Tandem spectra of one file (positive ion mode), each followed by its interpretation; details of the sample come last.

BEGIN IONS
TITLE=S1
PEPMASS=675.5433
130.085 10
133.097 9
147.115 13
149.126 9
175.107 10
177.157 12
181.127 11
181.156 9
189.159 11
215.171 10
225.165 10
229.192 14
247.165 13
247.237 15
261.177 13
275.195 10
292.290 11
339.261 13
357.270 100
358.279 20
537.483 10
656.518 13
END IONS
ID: Fragments with one fitting formula: 133.097 C5H13N2O2+. RT = 9.6 min

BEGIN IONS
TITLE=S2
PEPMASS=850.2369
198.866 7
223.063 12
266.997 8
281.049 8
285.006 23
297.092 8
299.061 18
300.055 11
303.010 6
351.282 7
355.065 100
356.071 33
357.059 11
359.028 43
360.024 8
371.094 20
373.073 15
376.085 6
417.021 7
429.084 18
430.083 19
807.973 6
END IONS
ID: Likely siloxane background ion. This scan alone may not settle the call. RT = 10.1 min

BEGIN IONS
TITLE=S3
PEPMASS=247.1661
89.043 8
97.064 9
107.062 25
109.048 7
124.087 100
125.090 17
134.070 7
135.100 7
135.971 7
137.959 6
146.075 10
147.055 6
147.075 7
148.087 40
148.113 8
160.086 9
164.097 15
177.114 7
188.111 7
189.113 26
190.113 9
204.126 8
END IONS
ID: The ion is C12H19N6+. This scan alone may not settle the call. RT = 12.1 min.
Peak assignments: 204.126 C10H14N5+ loss of C2H5N; 189.113 C10H13N4+ loss of C2H6N2; 148.087 C8H10N3+ loss of C4H9N3; 124.087 C6H10N3+ loss of C6H9N3

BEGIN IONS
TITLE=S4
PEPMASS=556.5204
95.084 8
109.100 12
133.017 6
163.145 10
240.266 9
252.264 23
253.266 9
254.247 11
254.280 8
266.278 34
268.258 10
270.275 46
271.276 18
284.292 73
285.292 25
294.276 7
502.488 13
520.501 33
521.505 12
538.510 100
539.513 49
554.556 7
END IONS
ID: Precursor loses H2O to 538.510, 2 H2O to 520.501, 3 H2O to 502.488. RT = 10.0 min

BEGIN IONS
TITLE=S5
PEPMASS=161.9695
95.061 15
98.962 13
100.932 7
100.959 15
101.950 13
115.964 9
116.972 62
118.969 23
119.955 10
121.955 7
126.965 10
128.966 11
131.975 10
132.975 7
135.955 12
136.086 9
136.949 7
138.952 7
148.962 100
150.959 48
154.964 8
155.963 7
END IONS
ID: Likely inorganic or metal-containing ion. RT = 12.2 min

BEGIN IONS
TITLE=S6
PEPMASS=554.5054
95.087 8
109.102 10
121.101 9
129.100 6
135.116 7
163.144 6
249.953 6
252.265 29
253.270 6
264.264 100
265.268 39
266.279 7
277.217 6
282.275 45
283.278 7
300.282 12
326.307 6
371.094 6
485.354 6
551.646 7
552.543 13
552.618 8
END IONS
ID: Fragments with one fitting formula: 163.144 C7H19N2O2+, 121.101 C9H13+, 109.102 C8H13+, 95.087 C7H11+. RT = 10.2 min

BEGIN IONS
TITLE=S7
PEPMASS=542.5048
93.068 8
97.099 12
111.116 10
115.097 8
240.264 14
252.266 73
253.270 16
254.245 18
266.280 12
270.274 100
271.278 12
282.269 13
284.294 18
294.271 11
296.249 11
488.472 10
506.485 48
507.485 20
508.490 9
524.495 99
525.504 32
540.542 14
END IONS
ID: Precursor loses H2O to 524.495, 2 H2O to 506.485. Fragments with one fitting formula: 111.116 C8H15+. RT = 9.7 min

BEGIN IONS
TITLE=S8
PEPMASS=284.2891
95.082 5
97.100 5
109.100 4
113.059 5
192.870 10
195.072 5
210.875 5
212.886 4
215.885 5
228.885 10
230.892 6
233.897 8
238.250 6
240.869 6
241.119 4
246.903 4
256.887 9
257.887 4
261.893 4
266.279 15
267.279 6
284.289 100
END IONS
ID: Precursor loses H2O to 266.279. RT = 9.2 min

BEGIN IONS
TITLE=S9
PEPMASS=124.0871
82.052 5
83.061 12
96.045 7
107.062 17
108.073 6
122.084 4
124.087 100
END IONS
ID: The ion is C6H10N3+. This scan alone may not settle the call. RT = 12.1 min

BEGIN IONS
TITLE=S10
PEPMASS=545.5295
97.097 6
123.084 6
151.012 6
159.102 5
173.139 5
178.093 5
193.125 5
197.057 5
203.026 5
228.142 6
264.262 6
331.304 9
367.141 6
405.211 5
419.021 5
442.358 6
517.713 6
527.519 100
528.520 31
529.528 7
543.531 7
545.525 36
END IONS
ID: Likely inorganic or metal-containing ion. RT = 9.0 min

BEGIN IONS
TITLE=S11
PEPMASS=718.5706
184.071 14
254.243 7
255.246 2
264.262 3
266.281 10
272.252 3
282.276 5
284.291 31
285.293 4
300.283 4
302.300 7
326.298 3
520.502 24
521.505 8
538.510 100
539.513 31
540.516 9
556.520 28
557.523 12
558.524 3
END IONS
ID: Precursor loses C6H10O5 to 556.520, C6H12O6 to 538.510. RT = 9.4 min

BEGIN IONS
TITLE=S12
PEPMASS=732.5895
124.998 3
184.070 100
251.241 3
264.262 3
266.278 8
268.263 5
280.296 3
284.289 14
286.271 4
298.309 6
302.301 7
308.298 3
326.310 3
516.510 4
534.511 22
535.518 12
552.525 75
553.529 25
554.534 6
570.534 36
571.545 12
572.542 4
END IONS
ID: Ion formula probably C41H83NO7P+. This spectrum alone may not be enough to confirm it. RT = 9.6 min

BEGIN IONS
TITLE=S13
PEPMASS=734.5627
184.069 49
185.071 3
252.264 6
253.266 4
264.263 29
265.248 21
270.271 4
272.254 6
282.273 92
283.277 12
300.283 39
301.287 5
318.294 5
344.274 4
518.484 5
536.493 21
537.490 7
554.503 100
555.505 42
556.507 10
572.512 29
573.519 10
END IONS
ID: Precursor loses C6H10O5 to 572.512, C6H12O6 to 554.503. RT = 9.2 min

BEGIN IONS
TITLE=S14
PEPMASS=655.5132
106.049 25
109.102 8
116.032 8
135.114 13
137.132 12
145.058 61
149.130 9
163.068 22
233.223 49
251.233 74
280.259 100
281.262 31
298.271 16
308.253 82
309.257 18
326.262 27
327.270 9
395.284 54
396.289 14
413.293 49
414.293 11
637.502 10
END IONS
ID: Precursor loses H2O to 637.502. Fragments with one fitting formula: 109.102 C8H13+, 106.049 C3H8NO3+. RT = 10.0 min

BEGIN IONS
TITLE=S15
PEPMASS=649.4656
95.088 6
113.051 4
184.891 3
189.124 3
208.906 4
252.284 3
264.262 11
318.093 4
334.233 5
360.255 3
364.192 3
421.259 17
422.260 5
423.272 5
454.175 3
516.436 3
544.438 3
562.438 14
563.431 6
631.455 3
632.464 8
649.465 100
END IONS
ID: Ion formula probably C36H66NaO8+. RT = 9.7 min

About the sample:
Species: Mus musculus
Acquired on: impact
Material: caecum tissue
Extract: methanol-water (1:1)
Method: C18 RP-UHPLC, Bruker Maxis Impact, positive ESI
Health: healthy
Title: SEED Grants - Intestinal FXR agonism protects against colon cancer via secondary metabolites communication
Keywords: SEED Grants, Mouse, GNPS, Metabolomics
Repository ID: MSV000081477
